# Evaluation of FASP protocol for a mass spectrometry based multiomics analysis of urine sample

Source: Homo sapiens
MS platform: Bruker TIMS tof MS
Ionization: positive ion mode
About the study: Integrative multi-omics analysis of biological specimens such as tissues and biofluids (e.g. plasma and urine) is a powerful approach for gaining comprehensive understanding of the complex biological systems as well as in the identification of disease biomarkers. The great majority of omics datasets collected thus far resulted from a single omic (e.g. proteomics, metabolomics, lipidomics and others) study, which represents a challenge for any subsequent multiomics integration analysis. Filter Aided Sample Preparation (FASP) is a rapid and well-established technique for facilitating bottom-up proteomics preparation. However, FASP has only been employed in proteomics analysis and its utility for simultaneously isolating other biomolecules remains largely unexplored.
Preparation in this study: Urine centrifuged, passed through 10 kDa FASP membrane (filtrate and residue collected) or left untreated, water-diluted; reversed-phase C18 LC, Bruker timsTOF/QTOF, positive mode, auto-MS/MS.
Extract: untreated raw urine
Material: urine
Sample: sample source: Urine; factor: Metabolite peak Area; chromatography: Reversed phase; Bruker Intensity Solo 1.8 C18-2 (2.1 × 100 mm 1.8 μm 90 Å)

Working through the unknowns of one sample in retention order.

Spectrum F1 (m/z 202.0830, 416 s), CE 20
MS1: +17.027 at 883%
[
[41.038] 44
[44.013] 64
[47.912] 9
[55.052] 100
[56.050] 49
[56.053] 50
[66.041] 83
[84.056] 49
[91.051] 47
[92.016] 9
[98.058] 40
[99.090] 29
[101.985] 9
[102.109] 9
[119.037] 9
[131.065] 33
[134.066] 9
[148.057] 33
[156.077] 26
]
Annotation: Ion formula probably C12H12NO2+. A better scan would help confirm this. Confidence 0.70.
Peak assignments: 41.038 = C3H5+ | 44.013 = CH2NO+ | 55.052 = C4H7+ | 56.050 = C3H6N+ | 98.058 = C5H8NO+

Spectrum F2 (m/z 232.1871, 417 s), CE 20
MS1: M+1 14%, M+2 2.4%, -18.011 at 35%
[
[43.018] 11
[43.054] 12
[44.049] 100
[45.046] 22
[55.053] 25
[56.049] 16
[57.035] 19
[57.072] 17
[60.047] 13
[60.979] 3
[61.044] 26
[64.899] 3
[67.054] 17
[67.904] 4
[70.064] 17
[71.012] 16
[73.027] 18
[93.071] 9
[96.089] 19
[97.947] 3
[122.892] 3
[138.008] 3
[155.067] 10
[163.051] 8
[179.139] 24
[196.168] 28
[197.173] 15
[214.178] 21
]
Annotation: Ion formula C12H26NO3+; adduct and structure open. A better scan would help confirm this. Confidence 0.94.
Peak assignments: 43.018 = C2H3O+ | 43.054 = C3H7+ | 44.049 = C2H6N+ | 55.053 = C4H7+ | 56.049 = C3H6N+ | 57.035 = C3H5O+ | 67.054 = C5H7+ | 70.064 = C4H8N+ | 71.012 = C3H3O2+ | 73.027 = C3H5O2+ | 196.168 = C12H22NO+ (2 H2O lost) | 214.178 = C12H24NO2+ (H2O lost)

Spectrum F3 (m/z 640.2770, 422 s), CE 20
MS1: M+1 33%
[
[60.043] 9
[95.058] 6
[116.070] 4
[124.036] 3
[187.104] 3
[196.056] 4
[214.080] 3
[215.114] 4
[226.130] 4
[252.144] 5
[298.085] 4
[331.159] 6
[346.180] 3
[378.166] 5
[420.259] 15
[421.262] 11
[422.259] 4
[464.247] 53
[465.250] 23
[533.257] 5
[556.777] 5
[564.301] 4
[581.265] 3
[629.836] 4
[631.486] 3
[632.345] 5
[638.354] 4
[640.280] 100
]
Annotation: Precursor loses C6H8O6 to 464.247. Small ions: 116.070 C5H10NO2+, 60.043 C2H6NO+. Candidate ion formulas, none certain: C27H46NO16+ 0.32. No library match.

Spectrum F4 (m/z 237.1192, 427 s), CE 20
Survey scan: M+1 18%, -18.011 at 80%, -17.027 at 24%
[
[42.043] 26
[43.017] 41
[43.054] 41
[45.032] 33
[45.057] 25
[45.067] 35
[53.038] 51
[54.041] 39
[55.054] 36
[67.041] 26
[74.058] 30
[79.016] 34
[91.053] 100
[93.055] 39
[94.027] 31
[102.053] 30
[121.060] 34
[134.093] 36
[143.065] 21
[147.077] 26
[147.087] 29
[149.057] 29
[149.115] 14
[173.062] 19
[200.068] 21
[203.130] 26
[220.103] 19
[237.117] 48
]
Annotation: Precursor loses H2S to 203.130. Small ions: 102.053 C4H8NO2+, 74.058 C3H8NO+, 55.054 C4H7+, 45.032 C2H5O+, 43.054 C3H7+, 43.017 C2H3O+. Candidate ion formulas, none certain: C12H17N2O3+ 0.11. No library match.

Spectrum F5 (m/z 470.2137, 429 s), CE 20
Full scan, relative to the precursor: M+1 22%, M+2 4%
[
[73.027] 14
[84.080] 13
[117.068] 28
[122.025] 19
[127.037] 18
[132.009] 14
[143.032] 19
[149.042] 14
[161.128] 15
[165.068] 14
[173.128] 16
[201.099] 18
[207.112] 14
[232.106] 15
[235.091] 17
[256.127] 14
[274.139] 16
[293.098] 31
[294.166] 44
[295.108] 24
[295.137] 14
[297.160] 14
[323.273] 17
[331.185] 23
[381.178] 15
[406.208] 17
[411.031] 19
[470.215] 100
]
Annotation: Small ions: 84.080 C5H10N+, 73.027 C3H5O2+. Often a marker: 84.080 (lysine or pipecolate immonium); isomers are possible. No formula scored well. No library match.

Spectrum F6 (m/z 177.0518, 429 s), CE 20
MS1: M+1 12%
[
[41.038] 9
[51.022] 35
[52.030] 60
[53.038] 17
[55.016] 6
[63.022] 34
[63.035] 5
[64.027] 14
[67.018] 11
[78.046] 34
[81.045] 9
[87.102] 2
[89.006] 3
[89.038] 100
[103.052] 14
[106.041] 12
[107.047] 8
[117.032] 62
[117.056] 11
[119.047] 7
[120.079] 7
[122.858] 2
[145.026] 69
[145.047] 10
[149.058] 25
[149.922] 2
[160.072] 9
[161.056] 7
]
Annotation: Ion formula C10H9O3+; adduct and structure open. A better scan would help confirm this. Confidence 0.94.
Peak assignments: 41.038 = C3H5+ | 51.022 = C4H3+ | 53.038 = C4H5+ | 63.022 = C5H3+ | 67.018 = C4H3O+ | 89.038 = C7H5+ (C3H4O3 lost) | 107.047 = C7H7O+ (C3H2O2 lost) | 117.032 = C8H5O+ (C2H4O2 lost) | 119.047 = C8H7O+ (C2H2O2 lost) | 145.026 = C9H5O2+ (CH4O lost) | 149.058 = C9H9O2+ (CO lost)

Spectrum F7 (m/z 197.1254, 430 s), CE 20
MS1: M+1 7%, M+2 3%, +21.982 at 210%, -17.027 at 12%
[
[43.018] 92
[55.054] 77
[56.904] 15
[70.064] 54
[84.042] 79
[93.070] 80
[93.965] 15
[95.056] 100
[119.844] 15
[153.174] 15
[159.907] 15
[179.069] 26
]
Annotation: Small ions: 70.064 C4H8N+, 55.054 C4H7+, 43.018 C2H3O+. Often a marker: 70.064 (proline immonium); isomers are possible. No formula scored well. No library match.

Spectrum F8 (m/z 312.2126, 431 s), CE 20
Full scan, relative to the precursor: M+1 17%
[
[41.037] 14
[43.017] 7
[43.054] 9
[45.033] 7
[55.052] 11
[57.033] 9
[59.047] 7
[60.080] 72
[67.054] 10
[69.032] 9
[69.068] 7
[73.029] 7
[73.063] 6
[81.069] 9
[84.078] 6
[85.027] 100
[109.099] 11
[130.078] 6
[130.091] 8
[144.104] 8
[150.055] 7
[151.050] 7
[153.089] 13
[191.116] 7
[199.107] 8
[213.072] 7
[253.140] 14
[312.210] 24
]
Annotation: Ion formula C17H30NO4+; adduct and structure open. Likely class: Fatty Acyls. A better scan would help confirm this. Confidence 0.96.
Peak assignments: 41.037 = C3H5+ | 43.017 = C2H3O+ | 43.054 = C3H7+ | 45.033 = C2H5O+ | 57.033 = C3H5O+ | 59.047 = C3H7O+ | 60.080 = C3H10N+ | 67.054 = C5H7+ | 69.032 = C4H5O+ | 69.068 = C5H9+ | 73.029 = C3H5O2+ | 73.063 = C4H9O+ | 81.069 = C6H9+ | 85.027 = C4H5O2+ | 109.099 = C8H13+ | 150.055 = C8H8NO2+ | 153.089 = C9H13O2+ | 253.140 = C14H21O4+ (C3H9N lost)

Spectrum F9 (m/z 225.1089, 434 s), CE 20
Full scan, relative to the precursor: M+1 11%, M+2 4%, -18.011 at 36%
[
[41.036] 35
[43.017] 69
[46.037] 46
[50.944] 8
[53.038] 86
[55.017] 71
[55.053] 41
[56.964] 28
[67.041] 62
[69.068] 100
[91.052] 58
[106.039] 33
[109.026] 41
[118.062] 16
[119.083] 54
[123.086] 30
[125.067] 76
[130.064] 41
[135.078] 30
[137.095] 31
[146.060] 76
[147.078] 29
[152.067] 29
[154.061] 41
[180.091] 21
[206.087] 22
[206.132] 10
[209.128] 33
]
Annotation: Ion formula probably C12H17O4+. A better scan would help confirm this. Confidence 0.76.
Peak assignments: 43.017 = C2H3O+ | 53.038 = C4H5+ | 55.017 = C3H3O+ | 55.053 = C4H7+ | 69.068 = C5H9+ | 91.052 = C7H7+ | 109.026 = C6H5O2+ | 119.083 = C9H11+ | 135.078 = C9H11O+ (C3H6O3 lost) | 137.095 = C9H13O+ (C3H4O3 lost)

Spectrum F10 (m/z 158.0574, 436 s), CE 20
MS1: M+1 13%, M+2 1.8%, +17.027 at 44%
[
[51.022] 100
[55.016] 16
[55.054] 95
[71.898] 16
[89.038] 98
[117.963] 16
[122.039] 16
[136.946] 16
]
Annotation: Small ions: 55.054 C4H7+. Candidate ion formulas, none certain: C10H8NO+ 0.41. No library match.

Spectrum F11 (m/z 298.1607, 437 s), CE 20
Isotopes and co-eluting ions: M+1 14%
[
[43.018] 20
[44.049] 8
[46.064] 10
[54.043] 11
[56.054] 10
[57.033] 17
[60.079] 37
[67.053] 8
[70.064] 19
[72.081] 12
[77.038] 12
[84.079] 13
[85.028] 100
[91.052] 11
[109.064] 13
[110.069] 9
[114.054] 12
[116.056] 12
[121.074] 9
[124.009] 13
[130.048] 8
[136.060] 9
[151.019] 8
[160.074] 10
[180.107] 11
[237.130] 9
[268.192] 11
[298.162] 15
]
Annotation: Small ions: 84.079 C5H10N+, 72.081 C4H10N+, 70.064 C4H8N+, 60.079 C3H10N+, 57.033 C3H5O+, 46.064 C2H8N+, 44.049 C2H6N+, 43.018 C2H3O+. Often a marker: 70.064 (proline immonium); isomers are possible. Candidate ion formulas, none certain: C15H24NO5+ 0.20. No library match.

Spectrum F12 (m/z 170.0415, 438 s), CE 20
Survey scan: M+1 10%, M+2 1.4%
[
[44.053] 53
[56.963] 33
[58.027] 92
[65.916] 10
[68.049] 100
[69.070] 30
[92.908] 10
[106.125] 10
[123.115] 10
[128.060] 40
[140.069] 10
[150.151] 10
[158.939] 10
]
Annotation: Small ions: 58.027 C2H4NO+. No formula scored well. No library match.

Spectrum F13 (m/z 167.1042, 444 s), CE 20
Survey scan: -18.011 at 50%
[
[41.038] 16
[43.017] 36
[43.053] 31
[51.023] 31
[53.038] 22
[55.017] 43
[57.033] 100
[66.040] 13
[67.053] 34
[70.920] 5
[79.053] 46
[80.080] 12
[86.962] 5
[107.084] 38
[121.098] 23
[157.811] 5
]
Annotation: Ion formula probably C10H15O2+. Confidence 0.79.
Peak assignments: 41.038 = C3H5+ | 43.017 = C2H3O+ | 43.053 = C3H7+ | 51.023 = C4H3+ | 53.038 = C4H5+ | 55.017 = C3H3O+ | 57.033 = C3H5O+ | 67.053 = C5H7+ | 79.053 = C6H7+ (C4H8O2 lost) | 107.084 = C8H11+ (C2H4O2 lost)
Ranked candidates for C10H14O2 [M+H]+: C=C(C)C1CC(=O)C2(C)OC2C1 (21%) | something else (79%)

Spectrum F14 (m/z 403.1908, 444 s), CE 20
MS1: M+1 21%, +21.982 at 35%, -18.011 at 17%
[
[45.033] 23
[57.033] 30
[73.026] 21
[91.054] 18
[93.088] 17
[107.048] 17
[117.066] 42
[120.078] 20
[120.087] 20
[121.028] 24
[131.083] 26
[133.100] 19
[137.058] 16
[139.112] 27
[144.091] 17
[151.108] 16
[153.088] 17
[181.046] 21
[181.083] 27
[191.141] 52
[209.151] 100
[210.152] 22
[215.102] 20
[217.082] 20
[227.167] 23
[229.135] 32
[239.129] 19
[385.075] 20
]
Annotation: Small ions: 73.026 C3H5O2+, 57.033 C3H5O+, 45.033 C2H5O+. No formula scored well. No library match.

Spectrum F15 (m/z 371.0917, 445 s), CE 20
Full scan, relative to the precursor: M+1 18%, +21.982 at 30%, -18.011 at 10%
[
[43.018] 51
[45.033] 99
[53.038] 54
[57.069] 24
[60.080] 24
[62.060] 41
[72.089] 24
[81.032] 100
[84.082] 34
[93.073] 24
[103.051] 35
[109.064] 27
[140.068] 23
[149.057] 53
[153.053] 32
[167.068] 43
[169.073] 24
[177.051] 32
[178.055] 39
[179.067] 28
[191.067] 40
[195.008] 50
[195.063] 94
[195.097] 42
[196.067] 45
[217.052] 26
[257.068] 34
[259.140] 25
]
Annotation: Precursor loses C6H8O6 to 195.063. Small ions: 62.060 C2H8NO+, 60.080 C3H10N+, 57.069 C4H9+, 45.033 C2H5O+, 43.018 C2H3O+. No formula scored well. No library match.

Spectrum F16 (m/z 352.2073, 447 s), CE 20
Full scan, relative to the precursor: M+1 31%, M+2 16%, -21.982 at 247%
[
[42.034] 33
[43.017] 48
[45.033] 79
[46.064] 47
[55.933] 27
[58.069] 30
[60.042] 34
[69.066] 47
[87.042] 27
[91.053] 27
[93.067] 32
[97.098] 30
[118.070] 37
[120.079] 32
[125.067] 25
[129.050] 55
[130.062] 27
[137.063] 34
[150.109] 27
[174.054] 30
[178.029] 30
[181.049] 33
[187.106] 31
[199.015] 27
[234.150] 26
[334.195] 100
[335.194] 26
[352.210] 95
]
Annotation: Tentatively the lipid CAR 10:1;O (C17H31NO5, [M+Na]+). Another ion of the same compound would help confirm this. Confidence 0.62.
Peak assignments: 42.034 = C2H4N+ | 43.017 = C2H3O+ | 45.033 = C2H5O+ | 46.064 = C2H8N+ | 87.042 = C4H7O2+ | 129.050 = C4H10NaO3+ | 130.062 = C7H9NNa+ | 181.049 = C9H9O4+ | 234.150 = C14H20NO2+ | 334.195 = C17H29NNaO4+ (H2O lost) | 352.210 = precursor

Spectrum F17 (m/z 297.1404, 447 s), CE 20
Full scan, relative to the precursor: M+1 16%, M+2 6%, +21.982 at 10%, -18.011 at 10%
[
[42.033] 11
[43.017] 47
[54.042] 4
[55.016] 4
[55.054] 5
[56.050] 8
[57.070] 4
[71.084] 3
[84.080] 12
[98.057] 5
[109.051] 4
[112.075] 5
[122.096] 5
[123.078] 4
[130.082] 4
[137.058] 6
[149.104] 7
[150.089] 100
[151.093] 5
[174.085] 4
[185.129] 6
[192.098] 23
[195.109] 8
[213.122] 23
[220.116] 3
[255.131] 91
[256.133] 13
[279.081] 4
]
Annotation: Likely formula C14H20N2O5 ([M+H]+, ion C14H21N2O5+). Likely class: Carboxylic acids and derivatives. A better scan would help confirm this. Confidence 0.85.
Peak assignments: 42.033 = C2H4N+ | 43.017 = C2H3O+ | 55.054 = C4H7+ | 56.050 = C3H6N+ | 57.070 = C4H9+ | 84.080 = C5H10N+ | 112.075 = C6H10NO+ | 122.096 = C8H12N+ | 137.058 = C8H9O2+ | 150.089 = C9H12NO+ | 185.129 = C9H17N2O2+ | 213.122 = C10H17N2O3+ (C4H4O2 lost) | 255.131 = C12H19N2O4+ (C2H2O lost)

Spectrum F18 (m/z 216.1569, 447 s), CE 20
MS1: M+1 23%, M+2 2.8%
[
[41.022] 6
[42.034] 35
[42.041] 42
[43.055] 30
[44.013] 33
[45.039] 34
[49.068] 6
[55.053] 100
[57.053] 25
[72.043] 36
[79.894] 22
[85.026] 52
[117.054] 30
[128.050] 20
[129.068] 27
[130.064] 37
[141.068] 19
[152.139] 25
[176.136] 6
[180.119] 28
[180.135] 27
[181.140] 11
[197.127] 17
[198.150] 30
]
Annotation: Precursor loses 2 H2O to 180.135. Small ions: 72.043 C3H6NO+, 55.053 C4H7+, 42.034 C2H4N+. No formula scored well. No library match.

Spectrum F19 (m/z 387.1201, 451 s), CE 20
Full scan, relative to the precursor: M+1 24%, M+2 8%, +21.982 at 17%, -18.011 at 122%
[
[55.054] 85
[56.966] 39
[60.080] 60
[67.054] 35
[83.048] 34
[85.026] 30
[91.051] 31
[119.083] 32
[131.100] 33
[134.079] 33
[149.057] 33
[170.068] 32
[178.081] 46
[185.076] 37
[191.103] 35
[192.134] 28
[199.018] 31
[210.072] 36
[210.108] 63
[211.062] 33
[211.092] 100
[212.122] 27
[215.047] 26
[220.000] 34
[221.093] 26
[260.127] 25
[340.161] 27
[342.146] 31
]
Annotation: Precursor loses C6H8O6 to 211.092. Small ions: 134.079 C5H12NO3+, 60.080 C3H10N+, 55.054 C4H7+. No formula scored well. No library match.
